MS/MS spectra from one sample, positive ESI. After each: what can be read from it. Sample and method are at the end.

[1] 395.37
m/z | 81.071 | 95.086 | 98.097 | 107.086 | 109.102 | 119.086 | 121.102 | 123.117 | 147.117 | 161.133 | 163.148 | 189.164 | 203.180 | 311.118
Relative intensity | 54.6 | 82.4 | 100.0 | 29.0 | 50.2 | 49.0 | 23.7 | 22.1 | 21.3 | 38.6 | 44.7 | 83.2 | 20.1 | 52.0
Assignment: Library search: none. Formula: undetermined. Small ions: 163.148 C12H19+, 161.133 C12H17+, 147.117 C11H15+, 123.117 C9H15+, 121.102 C9H13+, 119.086 C9H11+, 109.102 C8H13+, 107.086 C8H11+, 98.097 C6H12N+, 95.086 C7H11+, 81.071 C6H9+. Elutes at 486 s.

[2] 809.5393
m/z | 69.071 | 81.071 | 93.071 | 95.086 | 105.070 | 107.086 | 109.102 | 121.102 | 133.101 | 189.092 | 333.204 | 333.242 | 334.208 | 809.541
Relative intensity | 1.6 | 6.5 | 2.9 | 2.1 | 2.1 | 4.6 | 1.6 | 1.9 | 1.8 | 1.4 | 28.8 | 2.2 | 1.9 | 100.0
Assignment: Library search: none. Formula: undetermined. Small ions: 133.101 C10H13+, 121.102 C9H13+, 107.086 C8H11+, 105.070 C8H9+, 95.086 C7H11+. Elutes at 486 s.

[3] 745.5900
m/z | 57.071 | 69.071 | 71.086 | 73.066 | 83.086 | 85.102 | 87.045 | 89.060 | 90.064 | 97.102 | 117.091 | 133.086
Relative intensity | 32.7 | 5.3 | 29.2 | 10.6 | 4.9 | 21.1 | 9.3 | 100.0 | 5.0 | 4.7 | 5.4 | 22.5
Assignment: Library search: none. Formula: undetermined. Small ions: 133.086 C6H13O3+, 117.091 C6H13O2+, 89.060 C4H9O2+. Elutes at 487 s.

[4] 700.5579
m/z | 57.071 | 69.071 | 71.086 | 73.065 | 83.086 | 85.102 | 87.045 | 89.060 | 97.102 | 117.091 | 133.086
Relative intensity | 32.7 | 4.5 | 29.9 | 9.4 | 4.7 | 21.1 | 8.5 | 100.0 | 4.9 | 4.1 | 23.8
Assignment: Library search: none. Formula: undetermined. Small ions: 133.086 C6H13O3+, 89.060 C4H9O2+, 87.045 C4H7O2+, 85.102 C6H13+. Elutes at 487 s.

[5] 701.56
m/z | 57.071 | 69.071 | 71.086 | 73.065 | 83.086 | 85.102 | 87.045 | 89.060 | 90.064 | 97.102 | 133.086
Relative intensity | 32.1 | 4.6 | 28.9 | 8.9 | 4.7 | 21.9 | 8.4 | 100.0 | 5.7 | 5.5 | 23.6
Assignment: Likely formula C36H74O11 ([M+NH4]+, ion C36H78NO11+). Likely class: Organooxygen compounds. The selected precursor is its M+1 isotope peak. Elutes at 488 s.

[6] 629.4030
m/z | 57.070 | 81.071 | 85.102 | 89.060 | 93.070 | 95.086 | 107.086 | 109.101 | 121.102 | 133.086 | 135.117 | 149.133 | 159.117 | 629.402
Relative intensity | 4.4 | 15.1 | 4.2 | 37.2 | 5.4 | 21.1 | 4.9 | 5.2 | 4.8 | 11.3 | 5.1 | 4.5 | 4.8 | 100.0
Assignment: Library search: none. Formula: undetermined. Small ions: 159.117 C12H15+, 149.133 C11H17+, 135.117 C10H15+, 133.086 C6H13O3+, 121.102 C9H13+, 109.101 C8H13+, 107.086 C8H11+, 95.086 C7H11+, 93.070 C7H9+, 89.060 C4H9O2+, 57.070 C4H9+. Elutes at 488 s.

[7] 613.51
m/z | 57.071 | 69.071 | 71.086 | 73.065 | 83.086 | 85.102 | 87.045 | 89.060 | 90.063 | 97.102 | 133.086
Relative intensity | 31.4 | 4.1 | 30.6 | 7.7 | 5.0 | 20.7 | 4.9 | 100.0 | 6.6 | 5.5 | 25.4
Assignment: Best ion formula, uncertain: C32H70NO9+. The selected precursor is its M+1 isotope peak. Elutes at 489 s.

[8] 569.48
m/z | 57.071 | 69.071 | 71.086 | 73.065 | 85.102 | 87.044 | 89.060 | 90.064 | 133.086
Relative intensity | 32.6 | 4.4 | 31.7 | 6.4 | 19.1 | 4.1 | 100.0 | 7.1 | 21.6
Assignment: [M+NH4]+ of C30H62O8; a weak lead is CCCCCCCCCCCCOCCOCCOCCOCCOCCOCCOCCOCCCC or something close to it. Likely class: Organooxygen compounds. The selected precursor is its M+1 isotope peak. Elutes at 490 s.

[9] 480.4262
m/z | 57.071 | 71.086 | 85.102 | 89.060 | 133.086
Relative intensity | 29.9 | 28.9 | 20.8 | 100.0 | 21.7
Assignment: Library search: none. Formula: undetermined. Small ions: 133.086 C6H13O3+, 89.060 C4H9O2+, 85.102 C6H13+. Elutes at 491 s.

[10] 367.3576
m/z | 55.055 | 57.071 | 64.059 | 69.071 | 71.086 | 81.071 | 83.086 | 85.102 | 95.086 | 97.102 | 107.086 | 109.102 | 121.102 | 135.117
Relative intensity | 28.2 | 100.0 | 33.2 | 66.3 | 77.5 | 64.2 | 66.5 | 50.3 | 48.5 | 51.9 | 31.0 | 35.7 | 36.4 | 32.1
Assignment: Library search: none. Formula: undetermined. Small ions: 135.117 C10H15+, 121.102 C9H13+, 109.102 C8H13+, 107.086 C8H11+, 97.102 C7H13+, 95.086 C7H11+, 83.086 C6H11+. Elutes at 492 s.

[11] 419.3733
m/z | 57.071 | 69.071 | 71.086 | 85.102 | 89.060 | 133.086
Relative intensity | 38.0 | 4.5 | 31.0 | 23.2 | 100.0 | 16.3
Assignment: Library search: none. Formula: undetermined. Small ions: 133.086 C6H13O3+, 89.060 C4H9O2+, 85.102 C6H13+. Elutes at 492 s.

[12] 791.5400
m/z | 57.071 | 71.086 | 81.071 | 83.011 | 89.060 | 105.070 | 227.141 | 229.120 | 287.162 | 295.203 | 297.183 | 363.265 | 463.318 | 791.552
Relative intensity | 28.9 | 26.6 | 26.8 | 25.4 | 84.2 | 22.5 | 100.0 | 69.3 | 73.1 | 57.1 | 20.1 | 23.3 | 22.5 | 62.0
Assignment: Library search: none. Formula: undetermined. Small ions: 105.070 C8H9+, 89.060 C4H9O2+. Elutes at 492 s.

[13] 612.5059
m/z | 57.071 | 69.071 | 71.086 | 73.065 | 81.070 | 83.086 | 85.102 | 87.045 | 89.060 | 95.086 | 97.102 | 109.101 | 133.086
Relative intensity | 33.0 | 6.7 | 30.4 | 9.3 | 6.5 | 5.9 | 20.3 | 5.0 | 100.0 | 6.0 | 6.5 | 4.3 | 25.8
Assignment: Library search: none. Formula: undetermined. Small ions: 133.086 C6H13O3+, 97.102 C7H13+, 95.086 C7H11+, 89.060 C4H9O2+, 85.102 C6H13+, 83.086 C6H11+, 81.070 C6H9+, 73.065 C4H9O+, 71.086 C5H11+. Elutes at 493 s.

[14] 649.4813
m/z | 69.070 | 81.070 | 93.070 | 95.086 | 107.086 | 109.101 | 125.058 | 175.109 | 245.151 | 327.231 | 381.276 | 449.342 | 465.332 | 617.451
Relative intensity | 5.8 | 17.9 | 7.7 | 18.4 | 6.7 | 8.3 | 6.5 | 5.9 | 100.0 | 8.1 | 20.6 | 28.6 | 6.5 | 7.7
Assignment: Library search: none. Formula: undetermined. Small ions: 109.101 C8H13+, 107.086 C8H11+, 95.086 C7H11+, 93.070 C7H9+, 81.070 C6H9+, 69.070 C5H9+. Elutes at 493 s.

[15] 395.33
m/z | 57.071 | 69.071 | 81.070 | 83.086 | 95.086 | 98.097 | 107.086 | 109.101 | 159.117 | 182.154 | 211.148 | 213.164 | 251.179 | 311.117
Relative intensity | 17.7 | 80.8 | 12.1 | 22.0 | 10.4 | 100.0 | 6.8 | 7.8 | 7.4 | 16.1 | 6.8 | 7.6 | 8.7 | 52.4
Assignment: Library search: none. Formula: undetermined. Small ions: 159.117 C12H15+, 109.101 C8H13+, 107.086 C8H11+, 98.097 C6H12N+, 95.086 C7H11+, 83.086 C6H11+, 81.070 C6H9+. Elutes at 493 s.

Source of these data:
Sample origin: Euphorbiaceae
Acquired on: Q-Exactive Plus
Study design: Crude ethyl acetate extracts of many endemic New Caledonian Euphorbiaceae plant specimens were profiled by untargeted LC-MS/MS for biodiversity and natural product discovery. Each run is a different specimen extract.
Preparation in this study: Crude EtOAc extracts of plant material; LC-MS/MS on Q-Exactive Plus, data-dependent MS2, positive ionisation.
Sample metadata: setting: New Caledonia; material: plant crude extract; method: Q-Exactive Plus, ddMS2, positive mode; extract: ethyl acetate
Data set: New Caledonian Euphorbiaceae part2
